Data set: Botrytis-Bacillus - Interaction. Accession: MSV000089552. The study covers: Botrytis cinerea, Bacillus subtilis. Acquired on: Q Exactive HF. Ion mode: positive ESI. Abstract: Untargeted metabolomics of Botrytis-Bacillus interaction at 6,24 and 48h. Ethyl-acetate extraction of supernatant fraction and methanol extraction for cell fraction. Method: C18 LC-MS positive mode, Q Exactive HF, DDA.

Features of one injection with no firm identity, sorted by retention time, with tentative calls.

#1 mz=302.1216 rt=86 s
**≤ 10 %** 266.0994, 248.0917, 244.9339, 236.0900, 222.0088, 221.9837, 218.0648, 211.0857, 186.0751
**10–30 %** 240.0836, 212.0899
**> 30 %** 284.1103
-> Composition C16H17N2O4+; not identified further. What was isolated is the M+1 isotope of that ion.

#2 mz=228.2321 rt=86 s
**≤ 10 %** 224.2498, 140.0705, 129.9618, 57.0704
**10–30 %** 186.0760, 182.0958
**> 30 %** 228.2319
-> Tentative composition C14H30NO+. This scan alone may not settle the call.

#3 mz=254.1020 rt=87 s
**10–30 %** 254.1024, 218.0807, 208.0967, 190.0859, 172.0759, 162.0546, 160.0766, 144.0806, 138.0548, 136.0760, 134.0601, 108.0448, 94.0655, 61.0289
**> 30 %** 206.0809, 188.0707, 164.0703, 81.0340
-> Likely formula C12H15NO5 ([M+H]+, ion C12H16NO5+).
Chance of each structure for C12H15NO5 [M+H]+: 0.27 O=Cc1ccc2n1CC1(CC(O)C(CO)O1)OC2 | 0.15 O=Cc1ccc2n1CC1(CC(O)C(O)CO1)OC2 | 0.05 O=Cc1ccc2n1CC1(CC2)OC(O)C(CO)O1 | 0.53 not listed
Annotated peaks: 254.1024 = precursor | 218.0807 = C12H12NO3+ (2 H2O lost) | 208.0967 = C11H14NO3+ (CH2O2 lost) | 206.0809 = C11H12NO3+ (CH4O2 lost) | 190.0859 = C11H12NO2+ (CH2O2 + H2O lost) | 188.0707 = C11H10NO2+ (CH6O3 lost) | 172.0759 = C11H10NO+ (CH6O4 lost) | 164.0703 = C9H10NO2+ (C3H6O3 lost) | 162.0546 = C9H8NO2+ (C3H8O3 lost) | 160.0766 = C10H10NO+ (C2H6O4 lost) | 144.0806 = C10H10N+ | 138.0548 = C7H8NO2+ | 136.0760 = C8H10NO+ | 134.0601 = C8H8NO+ | 108.0448 = C6H6NO+ | 94.0655 = C6H8N+ | 81.0340 = C5H5O+ | 61.0289 = C2H5O2+

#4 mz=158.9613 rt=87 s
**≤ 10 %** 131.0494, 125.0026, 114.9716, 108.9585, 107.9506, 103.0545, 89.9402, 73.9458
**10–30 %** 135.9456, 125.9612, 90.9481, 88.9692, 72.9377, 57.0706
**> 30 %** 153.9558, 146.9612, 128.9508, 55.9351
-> Likely inorganic or metal-containing ion.

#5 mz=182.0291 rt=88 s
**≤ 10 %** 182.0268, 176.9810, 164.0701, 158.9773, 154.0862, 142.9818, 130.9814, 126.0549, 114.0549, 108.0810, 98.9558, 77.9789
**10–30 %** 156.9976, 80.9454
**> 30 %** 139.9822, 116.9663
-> Likely inorganic or metal-containing ion.

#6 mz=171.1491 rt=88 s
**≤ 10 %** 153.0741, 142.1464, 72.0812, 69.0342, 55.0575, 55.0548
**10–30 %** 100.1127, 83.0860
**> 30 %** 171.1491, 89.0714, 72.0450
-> Likely formula C9H18N2O ([M+H]+, ion C9H19N2O+).
Chance of each structure for C9H18N2O [M+H]+: 0.28 3-Cyclohexyl-1,1-dimethylurea, CN(C)C(=O)NC1CCCCC1 | 0.72 not listed
Annotated peaks: 171.1491 = precursor | 100.1127 = C6H14N+ (C3H5NO lost) | 89.0714 = C3H9N2O+ (C6H10 lost) | 83.0860 = C6H11+ (C3H8N2O lost) | 72.0450 = C3H6NO+ (C6H13N lost) | 55.0548 = C4H7+

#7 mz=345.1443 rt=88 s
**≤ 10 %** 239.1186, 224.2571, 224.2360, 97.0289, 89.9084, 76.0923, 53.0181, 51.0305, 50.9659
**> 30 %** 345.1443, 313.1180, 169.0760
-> Likely formula C18H20N2O5 ([M+H]+, ion C18H21N2O5+).
Annotated peaks: 345.1443 = precursor | 313.1180 = C17H17N2O4+ (CH4O lost) | 239.1186 = C15H15N2O+ | 169.0760 = C11H9N2+ | 97.0289 = C5H5O2+

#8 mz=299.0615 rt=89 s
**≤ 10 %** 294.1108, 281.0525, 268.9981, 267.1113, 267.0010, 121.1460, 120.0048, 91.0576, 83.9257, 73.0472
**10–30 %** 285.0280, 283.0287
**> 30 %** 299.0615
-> Likely metal adduct ion.

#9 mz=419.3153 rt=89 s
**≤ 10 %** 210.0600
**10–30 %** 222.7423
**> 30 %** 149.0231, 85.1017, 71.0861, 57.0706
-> Likely formula C26H42O4 ([M+H]+, ion C26H43O4+). Class: Benzene and substituted derivatives.
Chance of each structure for C26H42O4 [M+H]+: 0.30 Diisononyl phthalate, CC(C)CCCCCCOC(=O)c1ccccc1C(=O)OCCCCCCC(C)C | 0.05 Bis(3,5,5-trimethylhexyl) phthalate, CC(CCOC(=O)c1ccccc1C(=O)OCCC(C)CC(C)(C)C)CC(C)(C)C | 0.03 bis(2,4-dimethylheptyl) benzene-1,2-dicarboxylate, CCCC(C)CC(C)COC(=O)c1ccccc1C(=O)OCC(C)CC(C)CCC | 0.62 not listed
Annotated peaks: 149.0231 = C8H5O3+ | 85.1017 = C6H13+ | 71.0861 = C5H11+ | 57.0706 = C4H9+

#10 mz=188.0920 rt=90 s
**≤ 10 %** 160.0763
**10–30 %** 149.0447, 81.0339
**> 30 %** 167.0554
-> Likely siloxane background ion.

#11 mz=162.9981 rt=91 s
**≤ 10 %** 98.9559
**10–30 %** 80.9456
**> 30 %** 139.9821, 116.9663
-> Likely inorganic or metal-containing ion.

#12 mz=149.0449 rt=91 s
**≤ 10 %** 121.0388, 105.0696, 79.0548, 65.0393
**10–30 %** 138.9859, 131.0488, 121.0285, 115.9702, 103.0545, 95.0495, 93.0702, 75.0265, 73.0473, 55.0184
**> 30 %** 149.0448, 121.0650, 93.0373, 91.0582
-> Low-mass fragments fit 95.0495 C6H7O+, 79.0548 C6H7+. Formula: undetermined. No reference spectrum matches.

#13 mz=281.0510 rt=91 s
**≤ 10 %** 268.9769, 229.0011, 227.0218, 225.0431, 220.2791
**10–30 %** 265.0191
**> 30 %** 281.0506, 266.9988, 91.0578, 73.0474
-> Likely siloxane background ion.

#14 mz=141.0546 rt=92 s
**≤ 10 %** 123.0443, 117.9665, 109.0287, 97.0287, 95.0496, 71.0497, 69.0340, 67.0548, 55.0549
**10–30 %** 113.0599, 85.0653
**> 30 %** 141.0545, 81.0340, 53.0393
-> Likely formula C7H8O3 ([M+H]+, ion C7H9O3+).
Chance of each structure for C7H8O3 [M+H]+: 0.15 COCc1ccc(C=O)o1 | 0.04 4-methoxycyclohex-4-ene-1,2-dione, COC1=CCC(=O)C(=O)C1 | 0.03 4-methoxycyclohex-4-ene-1,3-dione, COC1=CCC(=O)CC1=O | 0.78 not listed
Annotated peaks: 141.0545 = precursor | 123.0443 = C7H7O2+ (H2O lost) | 113.0599 = C6H9O2+ (CO lost) | 109.0287 = C6H5O2+ (CH4O lost) | 95.0496 = C6H7O+ (CH2O2 lost) | 85.0653 = C5H9O+ (C2O2 lost) | 81.0340 = C5H5O+ (C2H4O2 lost) | 55.0549 = C4H7+ (C3H2O3 lost) | 53.0393 = C4H5+ (C3H4O3 lost)

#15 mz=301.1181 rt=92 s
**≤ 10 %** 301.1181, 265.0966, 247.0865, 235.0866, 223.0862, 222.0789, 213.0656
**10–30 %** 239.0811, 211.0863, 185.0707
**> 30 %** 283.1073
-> [M+H]+ of C16H16N2O4; best candidate, uncertain: 3,4,5-trihydroxy-1-(9H-pyrido[3,4-b]indol-1-yl)pentan-1-one, O=C(CC(O)C(O)CO)c1nccc2c1[nH]c1ccccc12. Class: Harmala alkaloids.
Chance of each structure for C16H16N2O4 [M+H]+: 0.64 3,4,5-trihydroxy-1-(9H-pyrido[3,4-b]indol-1-yl)pentan-1-one, O=C(CC(O)C(O)CO)c1nccc2c1[nH]c1ccccc12 | 0.03 3,4,5-trihydroxy-2-(9H-pyrido[3,4-b]indol-1-yl)pentanal, O=CC(c1nccc2c1[nH]c1ccccc12)C(O)C(O)CO | 0.33 not listed
Annotated peaks: 301.1181 = precursor | 283.1073 = C16H15N2O3+ (H2O lost) | 247.0865 = C16H11N2O+ (3 H2O lost) | 239.0811 = C14H11N2O2+ (C2H6O2 lost) | 235.0866 = C15H11N2O+ (CH6O3 lost) | 213.0656 = C12H9N2O2+ (C4H8O2 lost) | 211.0863 = C13H11N2O+ (C3H6O3 lost) | 185.0707 = C11H9N2O+

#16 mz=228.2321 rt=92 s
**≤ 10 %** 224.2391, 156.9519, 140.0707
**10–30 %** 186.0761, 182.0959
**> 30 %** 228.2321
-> Composition C14H30NO+; not identified further. This scan alone may not settle the call.

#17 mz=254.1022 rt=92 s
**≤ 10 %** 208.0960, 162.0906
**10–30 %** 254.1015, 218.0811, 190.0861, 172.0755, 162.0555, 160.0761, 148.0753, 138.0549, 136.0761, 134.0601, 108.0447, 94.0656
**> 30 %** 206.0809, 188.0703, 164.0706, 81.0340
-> Likely formula C12H15NO5 ([M+H]+, ion C12H16NO5+).
Chance of each structure for C12H15NO5 [M+H]+: 0.27 O=Cc1ccc2n1CC1(CC(O)C(CO)O1)OC2 | 0.15 O=Cc1ccc2n1CC1(CC(O)C(O)CO1)OC2 | 0.05 O=Cc1ccc2n1CC1(CC2)OC(O)C(CO)O1 | 0.53 not listed
Annotated peaks: 254.1015 = precursor | 218.0811 = C12H12NO3+ (2 H2O lost) | 206.0809 = C11H12NO3+ (CH4O2 lost) | 190.0861 = C11H12NO2+ (CH2O2 + H2O lost) | 188.0703 = C11H10NO2+ (CH6O3 lost) | 172.0755 = C11H10NO+ (CH6O4 lost) | 164.0706 = C9H10NO2+ (C3H6O3 lost) | 162.0555 = C9H8NO2+ (C3H8O3 lost) | 160.0761 = C10H10NO+ (C2H6O4 lost) | 148.0753 = C9H10NO+ | 138.0549 = C7H8NO2+ | 136.0761 = C8H10NO+ | 134.0601 = C8H8NO+ | 108.0447 = C6H6NO+ | 94.0656 = C6H8N+ | 81.0340 = C5H5O+

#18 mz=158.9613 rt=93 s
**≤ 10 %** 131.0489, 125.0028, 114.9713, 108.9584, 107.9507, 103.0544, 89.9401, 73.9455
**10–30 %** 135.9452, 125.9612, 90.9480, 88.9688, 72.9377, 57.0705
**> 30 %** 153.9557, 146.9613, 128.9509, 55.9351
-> Likely inorganic or metal-containing ion.

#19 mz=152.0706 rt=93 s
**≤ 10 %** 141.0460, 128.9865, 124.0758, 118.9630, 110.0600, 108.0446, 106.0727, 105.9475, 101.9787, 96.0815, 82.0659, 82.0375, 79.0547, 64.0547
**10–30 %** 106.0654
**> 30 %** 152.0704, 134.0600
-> Likely formula C8H9NO2 ([M+H]+, ion C8H10NO2+).
Annotated peaks: 152.0704 = precursor | 134.0600 = C8H8NO+ (H2O lost) | 124.0758 = C7H10NO+ (CO lost) | 110.0600 = C6H8NO+ (C2H2O lost) | 108.0446 = C6H6NO+ (C2H4O lost) | 106.0654 = C7H8N+ (CH2O2 lost) | 96.0815 = C6H10N+ (C2O2 lost) | 82.0659 = C5H8N+ (C3H2O2 lost) | 79.0547 = C6H7+ (C2H3NO2 lost)

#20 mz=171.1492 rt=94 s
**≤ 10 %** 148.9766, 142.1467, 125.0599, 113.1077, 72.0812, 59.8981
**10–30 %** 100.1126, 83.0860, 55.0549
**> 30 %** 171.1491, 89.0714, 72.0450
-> Likely formula C9H18N2O ([M+H]+, ion C9H19N2O+).
Chance of each structure for C9H18N2O [M+H]+: 0.28 3-Cyclohexyl-1,1-dimethylurea, CN(C)C(=O)NC1CCCCC1 | 0.72 not listed
Annotated peaks: 171.1491 = precursor | 100.1126 = C6H14N+ (C3H5NO lost) | 89.0714 = C3H9N2O+ (C6H10 lost) | 83.0860 = C6H11+ (C3H8N2O lost) | 72.0450 = C3H6NO+ (C6H13N lost) | 55.0549 = C4H7+

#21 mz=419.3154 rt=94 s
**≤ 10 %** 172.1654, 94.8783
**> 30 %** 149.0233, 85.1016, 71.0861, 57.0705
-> Likely formula C26H42O4 ([M+H]+, ion C26H43O4+). Class: Benzene and substituted derivatives.
Chance of each structure for C26H42O4 [M+H]+: 0.30 Diisononyl phthalate, CC(C)CCCCCCOC(=O)c1ccccc1C(=O)OCCCCCCC(C)C | 0.05 Bis(3,5,5-trimethylhexyl) phthalate, CC(CCOC(=O)c1ccccc1C(=O)OCCC(C)CC(C)(C)C)CC(C)(C)C | 0.03 bis(2,4-dimethylheptyl) benzene-1,2-dicarboxylate, CCCC(C)CC(C)COC(=O)c1ccccc1C(=O)OCC(C)CC(C)CCC | 0.62 not listed
Annotated peaks: 149.0233 = C8H5O3+ | 85.1016 = C6H13+ | 71.0861 = C5H11+ | 57.0705 = C4H9+

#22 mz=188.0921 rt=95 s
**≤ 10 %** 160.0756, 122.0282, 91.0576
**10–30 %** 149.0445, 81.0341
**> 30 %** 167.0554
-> Likely siloxane background ion.

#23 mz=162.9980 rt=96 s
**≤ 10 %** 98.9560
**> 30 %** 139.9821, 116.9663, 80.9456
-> Likely inorganic or metal-containing ion.

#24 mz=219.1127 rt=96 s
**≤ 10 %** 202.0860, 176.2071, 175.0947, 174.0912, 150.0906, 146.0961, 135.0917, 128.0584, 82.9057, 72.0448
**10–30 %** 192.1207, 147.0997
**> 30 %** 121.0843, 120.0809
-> Tentative composition C12H15N2O2+. Much of the strong signal is not assigned to this ion.

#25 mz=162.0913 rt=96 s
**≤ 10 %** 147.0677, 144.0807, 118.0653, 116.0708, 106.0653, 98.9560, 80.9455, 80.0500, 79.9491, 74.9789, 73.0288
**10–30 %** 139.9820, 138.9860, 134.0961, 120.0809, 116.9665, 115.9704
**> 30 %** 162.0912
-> Tentative composition C10H12NO+.
